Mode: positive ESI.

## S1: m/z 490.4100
strong (>30%): 83.0858 [C6H11+] 95.0857 [C7H11+] 97.1013 [C7H13+] 125.0962 217.1438 [C11H21O4+] 313.2733 [C19H37O3+] 455.3738 [C27H51O5+ (H2O + NH3 lost)]
medium (5-30%): 55.0548 [C4H7+] 57.0705 [C4H9+] 67.0547 [C5H7+] 69.0703 [C5H9+] 71.0859 [C5H11+] 79.0545 [C6H7+] 81.0702 [C6H9+] 85.1014 [C6H13+] 107.0857 [C8H11+] 109.1013 [C8H13+] 123.1171 [C9H15+] 143.1071 [C8H15O2+] 199.1325 [C11H19O3+] 239.2372 [C16H31O+] 314.2764
Which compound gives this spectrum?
Tentative composition C27H56NO6+. RT 350 s.

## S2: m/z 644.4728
strong (>30%): 57.0705 [C4H9+] 71.0859 [C5H11+] 81.0702 [C6H9+] 83.0858 [C6H11+] 95.0856 [C7H11+] 97.1012 [C7H13+] 99.0442 [C5H7O2+] 109.1014 [C8H13+] 123.0806 125.0963 141.0913 [C8H13O2+] 227.1281 [C12H19O4+] 243.1226 [C12H19O5+] 313.2737 [C19H37O3+] 481.3522 [C28H49O6+]
medium (5-30%): 69.0703 [C5H9+] 107.0857 [C8H11+] 109.0649 [C7H9O+] 111.0807 [C7H11O+] 137.0598 [C8H9O2+] 187.0966 [C9H15O4+] 371.2067 [C19H31O7+]
Best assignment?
C35H66NO9+; most likely C35H62O9 as [M+NH4]+. No structure assigned. RT 352 s.

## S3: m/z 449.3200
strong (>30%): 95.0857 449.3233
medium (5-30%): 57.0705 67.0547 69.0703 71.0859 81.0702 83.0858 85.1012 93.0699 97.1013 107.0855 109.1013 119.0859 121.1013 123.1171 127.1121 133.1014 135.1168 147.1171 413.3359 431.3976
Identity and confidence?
By mass alone: 147.1171 C11H15+, 135.1168 C10H15+, 127.1121 C8H15O+, 123.1171 C9H15+, 119.0859 C9H11+, 109.1013 C8H13+, 107.0855 C8H11+, 97.1013 C7H13+, 95.0857 C7H11+, 93.0699 C7H9+, 85.1012 C6H13+, 83.0858 C6H11+, 81.0702 C6H9+, 71.0859 C5H11+, 69.0703 C5H9+, 67.0547 C5H7+, 57.0705 C4H9+. Candidate ion formulas, none certain: C34H41+, score 0.23. RT 351 s.

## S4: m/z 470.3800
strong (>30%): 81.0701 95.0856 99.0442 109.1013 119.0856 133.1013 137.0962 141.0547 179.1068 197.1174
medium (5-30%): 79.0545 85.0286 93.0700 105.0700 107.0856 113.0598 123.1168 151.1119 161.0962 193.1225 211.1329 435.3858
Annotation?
By mass alone: 123.1168 C9H15+, 119.0856 C9H11+, 109.1013 C8H13+, 107.0856 C8H11+, 105.0700 C8H9+, 95.0856 C7H11+, 93.0700 C7H9+, 85.0286 C4H5O2+, 81.0701 C6H9+, 79.0545 C6H7+. RT 355 s.

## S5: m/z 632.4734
strong (>30%): 57.0705 [C4H9+] 69.0703 [C5H9+] 71.0859 [C5H11+] 81.0702 [C6H9+] 83.0858 [C6H11+] 95.0857 [C7H11+] 97.1013 [C7H13+] 109.1013 [C8H13+] 125.0963 143.0704 [C7H11O3+] 175.0971 [C8H15O4+] 189.1125 [C9H17O4+] 199.0967 [C10H15O4+] 213.1125 [C11H17O4+] 227.1283 [C12H19O4+] 245.1384 [C12H21O5+] 313.2732 [C19H37O3+] 341.1964 [C18H29O6+] 359.2075 [C18H31O7+] 483.3695 [C28H51O6+] 597.4362 [C34H61O8+ (H2O + NH3 lost)]
medium (5-30%): 111.0806 [C7H11O+]
What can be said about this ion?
Tentative composition C34H66NO9+. RT 352 s.

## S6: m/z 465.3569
strong (>30%): 149.0963 [C10H13O+] 209.1175 [C12H17O3+] 465.3580 [C28H49O5+ precursor]
medium (5-30%): 57.0704 [C4H9+] 69.0703 [C5H9+] 71.0859 [C5H11+] 81.0701 [C6H9+] 83.0857 [C6H11+] 93.0700 [C7H9+] 95.0857 [C7H11+] 101.0236 [C4H5O3+] 101.0598 [C5H9O2+] 107.0857 [C8H11+] 109.1013 [C8H13+] 121.1013 125.0598 [C7H9O2+] 131.0857 [C10H11+] 135.1169 [C10H15+] 145.1013 [C11H13+] 163.1121 [C11H15O+] 167.1070 [C10H15O2+] 191.1068 [C12H15O2+]
Best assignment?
Tentative composition C28H49O5+. May be an in-source fragment. RT 354 s.

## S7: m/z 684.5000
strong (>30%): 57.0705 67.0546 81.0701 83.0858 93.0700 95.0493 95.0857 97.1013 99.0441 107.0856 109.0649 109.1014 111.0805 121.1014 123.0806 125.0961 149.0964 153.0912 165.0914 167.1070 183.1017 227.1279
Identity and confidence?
By mass alone: 109.1014 C8H13+, 107.0856 C8H11+, 97.1013 C7H13+, 95.0857 C7H11+, 93.0700 C7H9+, 83.0858 C6H11+, 81.0701 C6H9+, 67.0546 C5H7+, 57.0705 C4H9+. Candidate ion formulas, none certain: C45H66NO4+, score 0.35. RT 357 s.

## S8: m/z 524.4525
strong (>30%): 71.0859 [C5H11+] 89.0599 133.0860
medium (5-30%): 57.0704 [C4H9+] 69.0703 [C5H9+] 81.0701 [C6H9+] 83.0857 [C6H11+] 85.1014 [C6H13+] 87.0443 [C4H7O2+] 95.0856 [C7H11+] 97.1013 [C7H13+] 131.0705 [C6H11O3+] 171.1382 [C10H19O2+] 177.1124 283.1748 [C12H27O7+] 447.3479 507.4262 [C28H59O7+ (NH3 lost)]
weak (<5%): 73.0651 [C4H9O+] 87.0919 107.0704 [C4H11O3+] 109.1013 [C8H13+] 111.1170 [C8H15+]
Best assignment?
[M+NH4]+ of C28H58O7; a weak lead is CCCCCCCCCCCCCCCCOCCOCCOCCOCCOCCOCCO or something close to it. RT 358 s.
Candidates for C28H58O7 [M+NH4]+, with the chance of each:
- CCCCCCCCCCCCCCCCOCCOCCOCCOCCOCCOCCO: 64%
- something else: 36%

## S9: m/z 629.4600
strong (>30%): 55.0548 [C4H7+] 57.0704 [C4H9+] 67.0547 [C5H7+] 69.0703 [C5H9+] 71.0860 [C5H11+] 81.0702 [C6H9+] 83.0858 [C6H11+] 93.0702 [C7H9+] 95.0493 [C6H7O+] 95.0856 [C7H11+] 97.1013 [C7H13+] 99.0442 [C5H7O2+] 107.0856 [C8H11+] 109.1014 [C8H13+] 111.0806 [C7H11O+] 125.0961 149.0962 [C10H13O+] 165.0912 [C10H13O2+] 167.1069 [C10H15O2+] 175.0967 [C8H15O4+] 183.1018 [C10H15O3+] 264.2683
What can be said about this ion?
Tentative composition C35H65O9+. Another ion of the same compound would help confirm this. RT 356 s.

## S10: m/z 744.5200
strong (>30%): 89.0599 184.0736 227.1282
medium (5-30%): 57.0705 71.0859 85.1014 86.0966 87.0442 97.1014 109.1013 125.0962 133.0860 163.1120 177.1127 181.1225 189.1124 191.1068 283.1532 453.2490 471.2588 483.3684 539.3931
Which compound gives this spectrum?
By mass alone: 109.1013 C8H13+, 97.1014 C7H13+, 89.0599 C4H9O2+, 87.0442 C4H7O2+, 86.0966 C5H12N+, 85.1014 C6H13+, 71.0859 C5H11+, 57.0705 C4H9+. Commonly read as 89.0599 (polyethylene glycol unit), though other structures fit. Candidate ion formulas, none certain: C40H75NO9P+, score 0.36. RT 353 s.

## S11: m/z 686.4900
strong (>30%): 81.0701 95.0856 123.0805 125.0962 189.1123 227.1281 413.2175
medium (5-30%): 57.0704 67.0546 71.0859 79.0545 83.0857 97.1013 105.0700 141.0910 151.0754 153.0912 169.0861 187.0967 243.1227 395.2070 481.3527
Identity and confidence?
By mass alone: 105.0700 C8H9+, 97.1013 C7H13+, 95.0856 C7H11+, 83.0857 C6H11+, 81.0701 C6H9+, 79.0545 C6H7+, 71.0859 C5H11+, 67.0546 C5H7+, 57.0704 C4H9+. RT 352 s.

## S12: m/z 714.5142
strong (>30%): 97.1013 [C7H13+] 125.0962 189.1122 [C9H17O4+] 227.1281 [C12H19O4+]
medium (5-30%): 55.0548 [C4H7+] 67.0546 [C5H7+] 69.0703 [C5H9+] 79.0544 [C6H7+] 81.0701 [C6H9+] 83.0857 [C6H11+] 93.0700 [C7H9+] 95.0856 [C7H11+] 107.0856 [C8H11+] 109.1013 [C8H13+] 121.1013 135.0806 [C9H11O+] 135.1169 [C10H15+] 153.0912 [C9H13O2+] 171.1018 [C9H15O3+] 397.2227 [C21H33O7+] 415.2321 [C21H35O8+] 509.3842 [C30H53O6+]
Identity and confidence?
Tentative composition C39H72NO10+. RT 354 s.

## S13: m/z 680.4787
strong (>30%): 383.1411 [C22H24O4P+] 439.2036 [C26H32O4P+] 495.2664 [C30H40O4P+] 551.3292 [C34H48O4P+] 607.3915 [C38H56O4P+ (C4H11N lost)]
medium (5-30%): 57.0704 [C4H9+ from *C(C)(C)C] 95.0855 [C7H11+] 327.0780 [C18H16O4P+] 440.2072 496.2701 552.3320 608.3958 663.4545 [C42H64O4P+ (NH3 lost)]
weak (<5%): 81.0701 [C6H9+] 99.0441 107.0854 109.1015 147.1171 [C11H15+] 151.1123 183.1022 384.1443 664.4620
What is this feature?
Likely Tris(2,4-di-tert-butylphenyl)phosphate, CC(C)(C)c1ccc(OP(=O)(Oc2ccc(C(C)(C)C)cc2C(C)(C)C)Oc2ccc(C(C)(C)C)cc2C(C)(C)C)c(C(C)(C)C)c1 (C42H63O4P, [M+NH4]+). Class: Organic phosphoric acids and derivatives. RT 358 s.
Candidates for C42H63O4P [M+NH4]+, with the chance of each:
- Tris(2,4-di-tert-butylphenyl)phosphate, CC(C)(C)c1ccc(OP(=O)(Oc2ccc(C(C)(C)C)cc2C(C)(C)C)Oc2ccc(C(C)(C)C)cc2C(C)(C)C)c(C(C)(C)C)c1: 84%
- something else: 16%

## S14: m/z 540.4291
strong (>30%): 81.0702 [C6H9+] 102.0915 [C5H12NO+] 123.1169 [C9H15+] 265.2723 283.2626 [C18H35O2+] 340.3216 [C21H42NO2+] 540.4271 [C31H58NO6+ precursor]
medium (5-30%): 57.0705 [C4H9+] 67.0547 [C5H7+] 69.0704 [C5H9+] 71.0860 [C5H11+] 83.0858 [C6H11+] 84.0810 [C5H10N+] 95.0857 [C7H11+] 99.0443 [C5H7O2+] 109.1013 [C8H13+] 121.1014 135.1170 [C10H15+] 163.1120 [C11H15O+] 227.1280 [C12H19O4+] 264.2686 [C18H34N+] 313.2736 [C19H37O3+]
What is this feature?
Tentative composition C31H58NO6+. RT 352 s.

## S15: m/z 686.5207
strong (>30%): 81.0701 [C6H9+] 83.0857 [C6H11+] 95.0856 [C7H11+] 97.1014 [C7H13+] 125.0962 189.1123 [C9H17O4+] 227.1281 [C12H19O4+] 369.2278 [C20H33O6+] 387.2386 [C20H35O7+] 509.3846 [C30H53O6+]
medium (5-30%): 55.0548 [C4H7+] 57.0704 [C4H9+] 67.0546 [C5H7+] 69.0703 [C5H9+] 79.0546 [C6H7+] 107.0857 [C8H11+] 109.1013 [C8H13+] 121.1013 153.0911 [C9H13O2+] 245.1378 [C12H21O5+] 339.2903 [C21H39O3+] 481.3905 [C29H53O5+]
What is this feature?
Tentative composition C38H72NO9+. RT 358 s.

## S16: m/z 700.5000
strong (>30%): 81.0701 [C6H9+] 83.0858 [C6H11+] 95.0493 [C6H7O+] 95.0857 [C7H11+] 97.1013 [C7H13+] 99.0442 [C5H7O2+] 125.0962 189.1124 [C9H17O4+] 213.1123 [C11H17O4+] 227.1280 [C12H19O4+]
medium (5-30%): 67.0547 [C5H7+] 69.0703 [C5H9+] 93.0700 [C7H9+] 107.0856 [C8H11+] 109.0649 [C7H9O+] 109.1014 [C8H13+] 111.0806 [C7H11O+] 121.1013 175.0968 [C8H15O4+] 183.1019 [C10H15O3+] 383.2076 [C20H31O7+] 495.3684 [C29H51O6+]
What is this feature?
Tentative composition C38H70NO10+. RT 351 s.

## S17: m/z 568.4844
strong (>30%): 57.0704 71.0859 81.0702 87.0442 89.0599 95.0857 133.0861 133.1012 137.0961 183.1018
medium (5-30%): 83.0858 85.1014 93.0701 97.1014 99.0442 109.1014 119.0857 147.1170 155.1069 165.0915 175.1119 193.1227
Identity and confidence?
By mass alone: 147.1170 C11H15+, 119.0857 C9H11+, 109.1014 C8H13+, 97.1014 C7H13+, 95.0857 C7H11+, 93.0701 C7H9+, 89.0599 C4H9O2+, 87.0442 C4H7O2+, 85.1014 C6H13+, 83.0858 C6H11+, 81.0702 C6H9+, 71.0859 C5H11+, 57.0704 C4H9+. Commonly read as 89.0599 (polyethylene glycol unit), though other structures fit. RT 358 s.

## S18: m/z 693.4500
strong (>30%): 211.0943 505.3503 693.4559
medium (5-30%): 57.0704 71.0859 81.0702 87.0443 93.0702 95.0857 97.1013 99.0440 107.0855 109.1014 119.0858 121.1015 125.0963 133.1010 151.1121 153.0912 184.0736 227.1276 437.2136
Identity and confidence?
By mass alone: 151.1121 C10H15O+, 119.0858 C9H11+, 109.1014 C8H13+, 107.0855 C8H11+, 97.1013 C7H13+, 95.0857 C7H11+, 93.0702 C7H9+, 87.0443 C4H7O2+, 81.0702 C6H9+, 71.0859 C5H11+, 57.0704 C4H9+. RT 355 s.

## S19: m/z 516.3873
strong (>30%): 57.0705 [C4H9+] 71.0859 [C5H11+] 81.0702 [C6H9+] 83.0858 [C6H11+] 85.1014 [C6H13+] 95.0857 [C7H11+] 97.1013 [C7H13+] 99.0442 [C5H7O2+] 109.1013 [C8H13+] 123.0805 165.0913 [C10H13O2+] 183.1019 [C10H15O3+] 207.1021 [C12H15O3+] 239.2373 [C16H31O+] 481.3445
medium (5-30%): 67.0547 [C5H7+] 69.0703 [C5H9+] 97.0650 [C6H9O+] 119.0857 [C9H11+] 125.0599 [C7H9O2+] 125.0962 225.1126 [C12H17O4+]
What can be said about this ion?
C28H54NO7+; most likely C28H50O7 as [M+NH4]+. No structure assigned. RT 351 s.

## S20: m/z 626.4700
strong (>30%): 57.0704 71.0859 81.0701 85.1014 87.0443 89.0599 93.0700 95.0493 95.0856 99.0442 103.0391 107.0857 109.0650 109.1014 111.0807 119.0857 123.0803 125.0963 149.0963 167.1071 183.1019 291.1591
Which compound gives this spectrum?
By mass alone: 119.0857 C9H11+, 111.0807 C7H11O+, 109.1014 C8H13+, 107.0857 C8H11+, 103.0391 C4H7O3+, 95.0856 C7H11+, 93.0700 C7H9+, 89.0599 C4H9O2+, 87.0443 C4H7O2+, 85.1014 C6H13+, 81.0701 C6H9+, 71.0859 C5H11+, 57.0704 C4H9+. Commonly read as 89.0599 (polyethylene glycol unit), though other structures fit. RT 353 s.

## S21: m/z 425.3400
strong (>30%): 383.3316 [C27H43O+ (C2H2O lost)] 425.3419 [C29H45O2+ precursor]
medium (5-30%): 57.0705 [C4H9+] 69.0704 [C5H9+] 81.0702 [C6H9+] 95.0857 [C7H11+] 107.0857 [C8H11+] 109.1014 [C8H13+] 121.1014 123.1170 [C9H15+] 135.1170 [C10H15+] 137.1326 [C10H17+] 259.2062 [C18H27O+] 339.2692 [C24H35O+ (C5H10O lost)]
weak (<5%): 83.0858 [C6H11+] 97.1014 [C7H13+] 133.1013 161.0966 [C11H13O+] 245.1904 [C17H25O+] 367.3006 [C26H39O+ (C3H6O lost)] 384.3355 407.3293 [C29H43O+ (H2O lost)]
Best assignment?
Tentative composition C29H45O2+. A better scan would help confirm this. RT 351 s.

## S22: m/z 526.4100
strong (>30%): 81.0701 [C6H9+] 167.1069 [C10H15O2+] 209.1175 [C12H17O3+] 491.3737 [C30H51O5+ (H2O + NH3 lost)]
medium (5-30%): 69.0703 [C5H9+] 93.0700 [C7H9+] 95.0856 [C7H11+] 99.0442 [C5H7O2+] 101.0599 [C5H9O2+] 107.0857 [C8H11+] 109.1013 [C8H13+] 121.1013 125.0598 [C7H9O2+] 129.0547 [C6H9O3+] 131.0856 [C10H11+] 135.1169 [C10H15+] 145.1015 [C11H13+] 149.0963 [C10H13O+] 163.1120 [C11H15O+] 191.1069 [C12H15O2+] 227.1282 [C12H19O4+] 465.3580 [C28H49O5+ (C2H7NO lost)]
Which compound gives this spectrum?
C30H56NO6+; most likely C30H52O6 as [M+NH4]+. No structure assigned. RT 355 s.

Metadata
Organism or sample type: Homo sapiens
Instrument: Q Exactive
Sample metadata: method: C18 positive ESI, Q Exactive; material: nasal cavity; extract: ethanol-water (9:1); clinical group: healthy
Title: Amerindians UrbanizationGradient
Accession: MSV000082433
